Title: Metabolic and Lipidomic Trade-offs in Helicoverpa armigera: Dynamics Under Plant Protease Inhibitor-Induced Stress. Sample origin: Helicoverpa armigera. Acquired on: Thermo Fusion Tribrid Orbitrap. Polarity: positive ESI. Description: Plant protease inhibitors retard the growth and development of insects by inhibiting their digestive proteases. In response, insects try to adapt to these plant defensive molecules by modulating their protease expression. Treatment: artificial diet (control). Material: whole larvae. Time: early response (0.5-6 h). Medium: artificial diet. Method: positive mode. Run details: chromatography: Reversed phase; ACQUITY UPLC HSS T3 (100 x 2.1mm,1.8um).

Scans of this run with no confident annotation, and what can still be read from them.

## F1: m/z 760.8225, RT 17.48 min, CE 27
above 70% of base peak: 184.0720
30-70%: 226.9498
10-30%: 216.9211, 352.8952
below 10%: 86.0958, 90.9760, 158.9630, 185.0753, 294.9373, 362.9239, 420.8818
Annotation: Reads as salt cluster ion (C10H10O20ClNa12+). Confidence 0.61.

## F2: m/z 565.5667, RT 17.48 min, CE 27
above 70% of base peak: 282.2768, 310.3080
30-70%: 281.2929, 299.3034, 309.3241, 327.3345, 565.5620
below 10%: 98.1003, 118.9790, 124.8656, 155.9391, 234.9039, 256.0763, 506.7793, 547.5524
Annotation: [M+H]+ of C36H72N2O2; a weak lead is N-[2-(hexadecanoylamino)ethyl]octadecanamide, CCCCCCCCCCCCCCCCCC(=O)NCCNC(=O)CCCCCCCCCCCCCCC or something close to it. Confidence 0.64.
Candidates for C36H72N2O2 [M+H]+, with the chance of each: N-[2-(hexadecanoylamino)ethyl]octadecanamide, CCCCCCCCCCCCCCCCCC(=O)NCCNC(=O)CCCCCCCCCCCCCCC, p=64%; something else, p=36%
Assigned peaks: 281.2929: C18H37N2+; 282.2768: C18H36NO+; 299.3034: C18H39N2O+; 309.3241: C20H41N2+; 310.3080: C20H40NO+; 327.3345: C20H43N2O+; 547.5524: C36H71N2O+; 565.5620: C36H73N2O2+ (precursor)

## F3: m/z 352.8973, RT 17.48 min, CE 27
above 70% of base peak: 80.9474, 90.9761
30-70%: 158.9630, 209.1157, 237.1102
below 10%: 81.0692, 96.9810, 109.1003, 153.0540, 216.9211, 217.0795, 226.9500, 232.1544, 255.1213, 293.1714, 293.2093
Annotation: Reads as inorganic or metal-containing ion. Confidence 0.80.

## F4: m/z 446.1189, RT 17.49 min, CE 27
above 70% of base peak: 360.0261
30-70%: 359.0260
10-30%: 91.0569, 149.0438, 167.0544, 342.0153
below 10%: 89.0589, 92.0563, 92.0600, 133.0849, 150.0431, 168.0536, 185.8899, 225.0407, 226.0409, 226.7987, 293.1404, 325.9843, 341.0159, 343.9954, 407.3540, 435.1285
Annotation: Reads as siloxane background ion. A better scan would help confirm this. Confidence 0.93.

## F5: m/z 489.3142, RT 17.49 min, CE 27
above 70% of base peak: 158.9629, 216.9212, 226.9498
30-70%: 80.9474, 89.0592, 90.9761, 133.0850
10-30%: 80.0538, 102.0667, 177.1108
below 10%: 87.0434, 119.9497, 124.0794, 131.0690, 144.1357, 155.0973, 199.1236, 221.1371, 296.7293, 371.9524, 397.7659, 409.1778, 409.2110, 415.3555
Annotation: Low-mass fragments fit 133.0850 C6H13O3+, 89.0592 C4H9O2+, 87.0434 C4H7O2+. The spectrum may be mixed.

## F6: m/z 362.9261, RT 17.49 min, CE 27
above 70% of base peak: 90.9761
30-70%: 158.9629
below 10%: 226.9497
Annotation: Reads as salt cluster ion (C5H5O10Na6+). Confidence 0.94.

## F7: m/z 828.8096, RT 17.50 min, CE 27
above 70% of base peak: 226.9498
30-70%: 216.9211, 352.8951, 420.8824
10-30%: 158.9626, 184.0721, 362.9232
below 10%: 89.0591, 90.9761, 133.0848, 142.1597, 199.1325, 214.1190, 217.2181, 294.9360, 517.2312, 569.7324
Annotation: Reads as salt cluster ion (C11H11O22ClNa13+). Confidence 0.66.

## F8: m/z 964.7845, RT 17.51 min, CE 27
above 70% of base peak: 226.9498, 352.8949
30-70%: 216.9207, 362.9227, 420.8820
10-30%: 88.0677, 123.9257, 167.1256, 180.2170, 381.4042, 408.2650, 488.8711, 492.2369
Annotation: Reads as salt cluster ion (C13H13O26ClNa15+). Confidence 0.90.

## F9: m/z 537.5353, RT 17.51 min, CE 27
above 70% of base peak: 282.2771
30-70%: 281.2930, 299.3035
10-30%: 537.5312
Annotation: Likely N-[2-(hexadecanoylamino)ethyl]hexadecanamide, CCCCCCCCCCCCCCCC(=O)NCCNC(=O)CCCCCCCCCCCCCCC or a close isomer (C34H68N2O2, [M+H]+). Confidence 0.72.
Candidates for C34H68N2O2 [M+H]+, with the chance of each: N-[2-(hexadecanoylamino)ethyl]hexadecanamide, CCCCCCCCCCCCCCCC(=O)NCCNC(=O)CCCCCCCCCCCCCCC, p=72%; 2-hexyl-N-[2-(2-hexyldecanoylamino)ethyl]decanamide, CCCCCCCCC(CCCCCC)C(=O)NCCNC(=O)C(CCCCCC)CCCCCCCC, p=4%; something else, p=24%
Assigned peaks: 281.2930: C18H37N2+; 282.2771: C18H36NO+; 299.3035: C18H39N2O+; 537.5312: C34H69N2O2+ (precursor)

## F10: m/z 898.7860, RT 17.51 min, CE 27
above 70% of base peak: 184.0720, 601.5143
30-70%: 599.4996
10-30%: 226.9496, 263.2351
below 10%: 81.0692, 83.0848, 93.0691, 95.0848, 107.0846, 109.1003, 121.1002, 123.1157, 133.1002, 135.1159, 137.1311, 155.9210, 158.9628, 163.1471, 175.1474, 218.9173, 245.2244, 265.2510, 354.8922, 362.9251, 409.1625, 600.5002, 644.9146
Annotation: Low-mass fragments fit 123.1157 C9H15+, 121.1002 C9H13+, 95.0848 C7H11+, 93.0691 C7H9+, 81.0692 C6H9+.

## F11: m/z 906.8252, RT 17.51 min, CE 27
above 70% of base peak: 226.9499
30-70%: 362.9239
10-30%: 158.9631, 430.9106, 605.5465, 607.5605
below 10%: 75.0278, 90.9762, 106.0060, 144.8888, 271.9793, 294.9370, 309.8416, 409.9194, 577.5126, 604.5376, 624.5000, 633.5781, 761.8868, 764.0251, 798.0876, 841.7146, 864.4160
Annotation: Reads as salt cluster ion (C13H13O26Na14+). A better scan would help confirm this. Confidence 0.88.

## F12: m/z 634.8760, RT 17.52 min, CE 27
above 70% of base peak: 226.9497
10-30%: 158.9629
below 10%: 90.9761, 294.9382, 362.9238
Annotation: Reads as inorganic or metal-containing ion. Confidence 0.80.

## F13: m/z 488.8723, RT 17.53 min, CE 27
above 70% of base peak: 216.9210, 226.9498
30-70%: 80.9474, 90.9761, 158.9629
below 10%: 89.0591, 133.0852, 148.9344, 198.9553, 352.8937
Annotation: Reads as inorganic or metal-containing ion. Confidence 0.80.

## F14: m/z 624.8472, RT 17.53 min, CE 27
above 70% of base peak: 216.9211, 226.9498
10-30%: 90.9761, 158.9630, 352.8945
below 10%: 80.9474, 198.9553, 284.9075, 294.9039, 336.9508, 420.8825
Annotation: Reads as inorganic or metal-containing ion. Confidence 0.80.

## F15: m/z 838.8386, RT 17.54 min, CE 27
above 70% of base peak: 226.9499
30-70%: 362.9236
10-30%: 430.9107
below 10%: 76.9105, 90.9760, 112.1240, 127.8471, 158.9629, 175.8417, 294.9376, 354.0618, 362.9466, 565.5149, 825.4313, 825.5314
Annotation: Reads as salt cluster ion (C12H8O20F6Na11+). Confidence 0.89.

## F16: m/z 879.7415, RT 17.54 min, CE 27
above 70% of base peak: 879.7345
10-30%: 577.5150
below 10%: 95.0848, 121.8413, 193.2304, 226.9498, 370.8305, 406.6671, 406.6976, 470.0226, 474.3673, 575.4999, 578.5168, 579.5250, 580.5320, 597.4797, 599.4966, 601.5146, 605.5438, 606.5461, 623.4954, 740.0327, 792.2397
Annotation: The ion is C55H100NaO6+. A better scan would help confirm this.

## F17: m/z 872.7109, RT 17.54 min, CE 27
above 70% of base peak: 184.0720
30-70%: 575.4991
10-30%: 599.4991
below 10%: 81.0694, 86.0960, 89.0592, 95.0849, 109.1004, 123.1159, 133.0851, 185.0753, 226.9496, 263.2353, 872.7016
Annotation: Ion C50H99NO8P+, likely [M+H]+ of C50H98NO8P; structure open. Confidence 0.86. The spectrum may be mixed.
Assigned peaks: 86.0960: C5H12N+; 95.0849: C7H11+; 184.0720: C5H15NO4P+; 263.2353: C18H31O+; 575.4991: C37H67O4+; 872.7016: C50H99NO8P+ (precursor)

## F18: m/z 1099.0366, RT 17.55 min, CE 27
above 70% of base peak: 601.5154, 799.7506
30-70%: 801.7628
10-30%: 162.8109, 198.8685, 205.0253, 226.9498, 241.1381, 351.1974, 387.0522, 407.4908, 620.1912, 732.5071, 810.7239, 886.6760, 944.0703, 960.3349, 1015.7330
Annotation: Tentative composition C71H136NO6+. Some main peaks are unassigned, so the spectrum may be mixed.

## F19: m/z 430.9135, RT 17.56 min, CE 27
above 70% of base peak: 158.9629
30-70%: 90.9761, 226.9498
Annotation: Reads as salt cluster ion (C6H6O12Na7+). Confidence 0.84.
